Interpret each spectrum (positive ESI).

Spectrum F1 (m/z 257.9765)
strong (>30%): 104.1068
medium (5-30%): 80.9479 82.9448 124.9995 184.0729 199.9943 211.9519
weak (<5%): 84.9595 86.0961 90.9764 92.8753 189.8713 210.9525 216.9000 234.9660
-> Reads as inorganic or metal-containing ion. A better scan would help confirm this. (p = 0.78). RT 36 s.

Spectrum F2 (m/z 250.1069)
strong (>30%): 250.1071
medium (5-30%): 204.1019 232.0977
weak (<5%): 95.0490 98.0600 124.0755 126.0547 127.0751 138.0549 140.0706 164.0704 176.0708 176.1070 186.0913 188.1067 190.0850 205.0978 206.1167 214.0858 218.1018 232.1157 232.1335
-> By mass alone: 140.0706 C7H10NO2+, 138.0549 C7H8NO2+, 127.0751 C7H11O2+, 126.0547 C6H8NO2+, 124.0755 C7H10NO+, 98.0600 C5H8NO+, 95.0490 C6H7O+. No confident formula. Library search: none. RT 59 s.

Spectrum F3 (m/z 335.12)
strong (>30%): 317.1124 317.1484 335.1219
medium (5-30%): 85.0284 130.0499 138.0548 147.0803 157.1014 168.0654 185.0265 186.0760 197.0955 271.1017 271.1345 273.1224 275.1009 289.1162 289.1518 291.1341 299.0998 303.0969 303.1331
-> By mass alone: 168.0654 C8H10NO3+, 157.1014 C12H13+, 138.0548 C7H8NO2+, 130.0499 C5H8NO3+, 85.0284 C4H5O2+. No confident formula. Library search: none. RT 156 s.

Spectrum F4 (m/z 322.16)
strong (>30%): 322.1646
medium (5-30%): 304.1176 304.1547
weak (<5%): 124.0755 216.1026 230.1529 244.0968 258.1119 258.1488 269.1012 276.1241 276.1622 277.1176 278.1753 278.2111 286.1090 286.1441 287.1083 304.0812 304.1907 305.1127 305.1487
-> Likely calcium adduct ion: CaC12H30N2O3S+. (p = 0.58). RT 163 s.

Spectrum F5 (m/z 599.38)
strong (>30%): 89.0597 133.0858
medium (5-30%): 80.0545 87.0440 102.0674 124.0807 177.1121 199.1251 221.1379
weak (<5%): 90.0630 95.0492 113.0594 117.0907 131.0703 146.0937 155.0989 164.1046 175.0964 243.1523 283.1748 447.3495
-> By mass alone: 89.0597 C4H9O2+, 87.0440 C4H7O2+. No confident formula. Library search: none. RT 346 s.

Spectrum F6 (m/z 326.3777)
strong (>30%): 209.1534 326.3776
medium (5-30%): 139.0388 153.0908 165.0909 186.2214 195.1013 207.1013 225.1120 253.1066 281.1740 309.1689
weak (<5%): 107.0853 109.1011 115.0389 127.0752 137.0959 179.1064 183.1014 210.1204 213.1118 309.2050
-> By mass alone: 115.0389 C5H7O3+, 109.1011 C8H13+, 107.0853 C8H11+. No confident formula. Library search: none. RT 613 s.

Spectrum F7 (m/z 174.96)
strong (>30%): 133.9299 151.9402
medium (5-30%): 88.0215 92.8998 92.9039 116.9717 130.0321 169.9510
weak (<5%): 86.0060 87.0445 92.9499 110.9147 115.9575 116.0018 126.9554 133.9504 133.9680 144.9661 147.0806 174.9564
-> Reads as inorganic or metal-containing ion. A better scan would help confirm this. (p = 0.78). RT 813 s.
